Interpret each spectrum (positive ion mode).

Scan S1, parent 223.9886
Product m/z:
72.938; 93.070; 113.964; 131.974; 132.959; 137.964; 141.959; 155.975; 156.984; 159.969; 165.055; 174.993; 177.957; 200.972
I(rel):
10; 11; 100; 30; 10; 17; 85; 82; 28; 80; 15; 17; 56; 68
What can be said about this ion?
Reads as inorganic or metal-containing ion. Estimated probability 0.80. Retention time: 737 s.

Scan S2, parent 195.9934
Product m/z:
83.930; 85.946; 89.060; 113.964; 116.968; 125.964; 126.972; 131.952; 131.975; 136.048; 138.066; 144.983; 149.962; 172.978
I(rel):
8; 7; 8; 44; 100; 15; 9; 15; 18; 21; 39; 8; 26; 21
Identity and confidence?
Reads as inorganic or metal-containing ion. Estimated probability 0.80. Retention time: 738 s.

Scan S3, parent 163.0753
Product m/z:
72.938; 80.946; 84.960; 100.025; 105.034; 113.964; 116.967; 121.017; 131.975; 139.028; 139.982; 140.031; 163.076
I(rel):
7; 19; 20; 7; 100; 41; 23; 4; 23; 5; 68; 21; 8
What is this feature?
Ion formula C10H11O2+; adduct and structure open. Much of the strong signal is not assigned to this ion. Retention time: 740 s.

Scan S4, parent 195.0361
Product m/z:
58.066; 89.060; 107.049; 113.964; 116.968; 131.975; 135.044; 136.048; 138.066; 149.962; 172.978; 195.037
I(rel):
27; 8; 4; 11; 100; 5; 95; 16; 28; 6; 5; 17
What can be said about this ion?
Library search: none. No formula scored well. Retention time: 740 s.

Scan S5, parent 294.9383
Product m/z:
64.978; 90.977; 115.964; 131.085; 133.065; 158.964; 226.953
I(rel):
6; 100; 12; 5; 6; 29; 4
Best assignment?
Reads as inorganic or metal-containing ion. Estimated probability 0.80. Retention time: 746 s.

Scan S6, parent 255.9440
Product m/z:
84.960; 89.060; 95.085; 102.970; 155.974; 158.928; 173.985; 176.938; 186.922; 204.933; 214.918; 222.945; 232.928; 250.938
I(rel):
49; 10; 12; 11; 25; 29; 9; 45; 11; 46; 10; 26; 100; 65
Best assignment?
Reads as inorganic or metal-containing ion. Estimated probability 0.80. Retention time: 750 s.

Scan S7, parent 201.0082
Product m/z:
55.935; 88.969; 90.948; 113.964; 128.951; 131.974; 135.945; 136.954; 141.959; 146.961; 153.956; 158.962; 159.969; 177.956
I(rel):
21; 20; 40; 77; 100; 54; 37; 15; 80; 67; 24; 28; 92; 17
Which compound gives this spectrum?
Reads as inorganic or metal-containing ion. Estimated probability 0.80. Retention time: 751 s.

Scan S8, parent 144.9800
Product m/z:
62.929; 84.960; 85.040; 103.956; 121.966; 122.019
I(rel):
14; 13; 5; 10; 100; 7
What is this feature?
Reads as inorganic or metal-containing ion. Estimated probability 0.80. Retention time: 759 s.

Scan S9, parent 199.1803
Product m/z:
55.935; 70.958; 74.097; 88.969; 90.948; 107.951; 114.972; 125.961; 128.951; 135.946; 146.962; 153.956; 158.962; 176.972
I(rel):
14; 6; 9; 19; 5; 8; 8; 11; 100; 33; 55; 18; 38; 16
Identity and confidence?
Reads as inorganic or metal-containing ion. Estimated probability 0.80. Retention time: 767 s.

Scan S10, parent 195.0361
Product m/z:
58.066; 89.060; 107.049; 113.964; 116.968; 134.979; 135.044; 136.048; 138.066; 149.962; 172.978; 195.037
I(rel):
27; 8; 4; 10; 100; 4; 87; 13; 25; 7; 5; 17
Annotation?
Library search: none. No formula scored well. Retention time: 767 s.

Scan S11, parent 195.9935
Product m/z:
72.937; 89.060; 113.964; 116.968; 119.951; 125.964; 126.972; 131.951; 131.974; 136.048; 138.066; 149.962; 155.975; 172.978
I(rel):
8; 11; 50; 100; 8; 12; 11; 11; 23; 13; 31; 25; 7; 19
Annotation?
Reads as inorganic or metal-containing ion. Estimated probability 0.80. Retention time: 770 s.

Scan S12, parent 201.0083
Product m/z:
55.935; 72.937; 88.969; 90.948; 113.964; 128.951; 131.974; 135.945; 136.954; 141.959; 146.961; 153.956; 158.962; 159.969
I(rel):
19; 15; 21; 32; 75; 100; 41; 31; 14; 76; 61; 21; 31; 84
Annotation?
Reads as inorganic or metal-containing ion. Estimated probability 0.80. Retention time: 772 s.

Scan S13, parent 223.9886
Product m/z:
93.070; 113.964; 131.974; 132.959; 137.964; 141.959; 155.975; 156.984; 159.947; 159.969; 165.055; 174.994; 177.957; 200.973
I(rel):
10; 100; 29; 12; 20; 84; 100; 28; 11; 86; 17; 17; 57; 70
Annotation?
Reads as inorganic or metal-containing ion. Estimated probability 0.80. Retention time: 782 s.

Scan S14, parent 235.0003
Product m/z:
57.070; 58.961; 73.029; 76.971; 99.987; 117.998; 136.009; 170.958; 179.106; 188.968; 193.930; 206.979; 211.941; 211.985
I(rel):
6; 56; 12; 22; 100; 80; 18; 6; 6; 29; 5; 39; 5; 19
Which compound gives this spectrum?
Reads as inorganic or metal-containing ion. Estimated probability 0.80. Retention time: 784 s.

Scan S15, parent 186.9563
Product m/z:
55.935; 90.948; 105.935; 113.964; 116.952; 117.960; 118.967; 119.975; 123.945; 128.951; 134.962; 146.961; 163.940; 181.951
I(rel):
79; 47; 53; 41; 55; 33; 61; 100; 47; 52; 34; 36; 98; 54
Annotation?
Reads as inorganic or metal-containing ion. Estimated probability 0.80. Retention time: 786 s.

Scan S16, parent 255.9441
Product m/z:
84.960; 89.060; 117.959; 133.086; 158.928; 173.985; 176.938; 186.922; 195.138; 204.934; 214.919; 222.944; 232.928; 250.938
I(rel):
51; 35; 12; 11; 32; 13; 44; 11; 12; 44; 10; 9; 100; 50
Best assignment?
Reads as inorganic or metal-containing ion. Estimated probability 0.80. Retention time: 787 s.

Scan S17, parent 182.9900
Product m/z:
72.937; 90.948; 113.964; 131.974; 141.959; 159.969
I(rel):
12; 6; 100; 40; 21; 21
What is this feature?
Reads as inorganic or metal-containing ion. Estimated probability 0.80. Retention time: 788 s.

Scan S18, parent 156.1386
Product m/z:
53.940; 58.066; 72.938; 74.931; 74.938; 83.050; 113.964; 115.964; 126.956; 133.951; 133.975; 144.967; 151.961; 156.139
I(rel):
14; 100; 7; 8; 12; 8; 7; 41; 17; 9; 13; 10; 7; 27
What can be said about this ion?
[M+H]+ of C9H17NO; a weak lead is Triacetonamine, CC1(C)CC(=O)CC(C)(C)N1 or something close to it. Estimated probability 0.66. Retention time: 789 s.
Peak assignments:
58.066 C3H8N+ loss of C6H10O
83.050 C5H7O+ loss of C4H11N
156.139 C9H18NO+ precursor
Ranked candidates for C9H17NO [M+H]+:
0.18 Triacetonamine, CC1(C)CC(=O)CC(C)(C)N1
0.82 not listed

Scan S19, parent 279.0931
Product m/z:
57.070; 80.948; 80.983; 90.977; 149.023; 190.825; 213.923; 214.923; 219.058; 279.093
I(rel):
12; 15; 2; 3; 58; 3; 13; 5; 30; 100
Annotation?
Ion formula probably C18H16OP+. Much of the strong signal is not assigned to this ion. Retention time: 796 s.

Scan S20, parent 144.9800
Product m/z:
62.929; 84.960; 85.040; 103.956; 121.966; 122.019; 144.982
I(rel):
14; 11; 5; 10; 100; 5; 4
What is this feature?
Reads as inorganic or metal-containing ion. This scan alone may not settle the call. Estimated probability 0.61. Retention time: 801 s.

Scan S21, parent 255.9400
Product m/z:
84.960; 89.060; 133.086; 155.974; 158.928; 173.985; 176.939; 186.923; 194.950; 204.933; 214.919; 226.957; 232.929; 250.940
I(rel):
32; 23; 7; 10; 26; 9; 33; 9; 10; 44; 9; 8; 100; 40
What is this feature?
Reads as inorganic or metal-containing ion. Estimated probability 0.80. Retention time: 808 s.

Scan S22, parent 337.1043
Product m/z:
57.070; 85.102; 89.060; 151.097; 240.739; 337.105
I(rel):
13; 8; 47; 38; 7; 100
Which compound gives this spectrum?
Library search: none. Formula candidates: C15H17N2O7+ (88% of fragment height). Retention time: 812 s.

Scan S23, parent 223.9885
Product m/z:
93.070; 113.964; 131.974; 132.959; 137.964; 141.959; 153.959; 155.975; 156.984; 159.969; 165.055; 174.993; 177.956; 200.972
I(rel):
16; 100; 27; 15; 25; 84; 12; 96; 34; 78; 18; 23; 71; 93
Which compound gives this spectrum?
Reads as inorganic or metal-containing ion. Estimated probability 0.80. Retention time: 814 s.

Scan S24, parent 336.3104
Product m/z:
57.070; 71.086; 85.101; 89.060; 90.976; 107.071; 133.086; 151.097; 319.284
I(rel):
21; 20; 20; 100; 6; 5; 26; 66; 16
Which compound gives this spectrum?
[M+NH4]+ of C18H38O4; probably Triethylene Glycol Monododecyl Ether, CCCCCCCCCCCCOCCOCCOCCO or a near isomer. Estimated probability 0.71. Retention time: 814 s.
Peak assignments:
57.070 C4H9+
71.086 C5H11+
85.101 C6H13+
107.071 C4H11O3+
151.097 C6H15O4+
319.284 C18H39O4+ loss of NH3
Ranked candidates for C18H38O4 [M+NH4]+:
0.71 Triethylene Glycol Monododecyl Ether, CCCCCCCCCCCCOCCOCCOCCO
0.06 2-[2-[2-(10-methylundecoxy)ethoxy]ethoxy]ethanol, CC(C)CCCCCCCCCOCCOCCOCCO
0.05 2-[2-[2-(3-methylundecoxy)ethoxy]ethoxy]ethanol, CCCCCCCCC(C)CCOCCOCCOCCO
0.04 2-[2-[2-(9-methylundecoxy)ethoxy]ethoxy]ethanol, CCC(C)CCCCCCCCOCCOCCOCCO
0.03 2-[2-[2-(5-methylundecoxy)ethoxy]ethoxy]ethanol, CCCCCCC(C)CCCCOCCOCCOCCO
0.11 not listed

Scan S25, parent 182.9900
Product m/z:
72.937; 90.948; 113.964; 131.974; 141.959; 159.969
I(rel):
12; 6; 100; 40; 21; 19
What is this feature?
Reads as inorganic or metal-containing ion. Estimated probability 0.80. Retention time: 819 s.

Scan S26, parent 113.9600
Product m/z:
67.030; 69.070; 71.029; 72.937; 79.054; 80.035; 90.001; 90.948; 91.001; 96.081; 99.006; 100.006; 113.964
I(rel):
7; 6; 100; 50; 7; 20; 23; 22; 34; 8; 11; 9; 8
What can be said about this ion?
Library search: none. No formula scored well. Retention time: 819 s.

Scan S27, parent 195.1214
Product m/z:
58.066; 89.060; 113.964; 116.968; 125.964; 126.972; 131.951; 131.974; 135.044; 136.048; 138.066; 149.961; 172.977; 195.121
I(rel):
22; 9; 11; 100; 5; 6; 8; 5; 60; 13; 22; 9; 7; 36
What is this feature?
Ion formula probably C11H16NO2+. The selected precursor is its M+1 isotope peak. Retention time: 823 s.

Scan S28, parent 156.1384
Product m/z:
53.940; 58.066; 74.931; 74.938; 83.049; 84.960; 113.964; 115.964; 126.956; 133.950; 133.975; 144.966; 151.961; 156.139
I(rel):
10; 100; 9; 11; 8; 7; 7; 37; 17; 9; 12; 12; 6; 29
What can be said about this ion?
[M+H]+ of C9H17NO; a weak lead is Triacetonamine, CC1(C)CC(=O)CC(C)(C)N1 or something close to it. Estimated probability 0.66. Retention time: 827 s.
Peak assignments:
58.066 C3H8N+ loss of C6H10O
83.049 C5H7O+ loss of C4H11N
156.139 C9H18NO+ precursor
Ranked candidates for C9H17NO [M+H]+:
0.18 Triacetonamine, CC1(C)CC(=O)CC(C)(C)N1
0.82 not listed

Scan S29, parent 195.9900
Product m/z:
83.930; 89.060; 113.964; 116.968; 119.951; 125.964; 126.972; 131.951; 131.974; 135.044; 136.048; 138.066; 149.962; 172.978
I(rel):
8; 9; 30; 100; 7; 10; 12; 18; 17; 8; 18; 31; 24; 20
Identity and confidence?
Reads as inorganic or metal-containing ion. Estimated probability 0.80. Retention time: 829 s.

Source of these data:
Instrument: Q-Exactive plus
This injection: run type: blank
Dataset: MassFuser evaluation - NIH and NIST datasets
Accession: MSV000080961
